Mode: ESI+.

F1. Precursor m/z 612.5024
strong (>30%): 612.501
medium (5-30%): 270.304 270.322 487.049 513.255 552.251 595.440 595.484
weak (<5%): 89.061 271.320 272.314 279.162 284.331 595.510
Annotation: Ion formula probably C32H70NO9+. A better scan would help confirm this. Elutes at 3.4 min.

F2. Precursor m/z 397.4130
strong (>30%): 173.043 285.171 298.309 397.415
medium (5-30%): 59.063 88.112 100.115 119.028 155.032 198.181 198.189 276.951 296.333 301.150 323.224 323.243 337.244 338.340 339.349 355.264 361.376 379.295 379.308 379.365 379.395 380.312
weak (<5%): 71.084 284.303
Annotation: Precursor loses C3H9N to 338.340. Small ions: 88.112 C5H14N+. Elutes at 3.7 min.

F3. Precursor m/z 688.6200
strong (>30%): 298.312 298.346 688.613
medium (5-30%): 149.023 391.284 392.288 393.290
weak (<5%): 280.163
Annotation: Tentative formulas, best first: C44H82NO4+ 0.16. Elutes at 3.8 min.

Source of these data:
Organism or sample type: Mus musculus
Study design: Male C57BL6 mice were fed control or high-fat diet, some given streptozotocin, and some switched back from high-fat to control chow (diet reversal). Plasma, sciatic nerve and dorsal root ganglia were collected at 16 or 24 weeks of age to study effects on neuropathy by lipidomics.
Strain: C57BL/6
Time: 16 weeks of age
Material: dorsal root ganglia
Treatment: high-fat diet
Dataset: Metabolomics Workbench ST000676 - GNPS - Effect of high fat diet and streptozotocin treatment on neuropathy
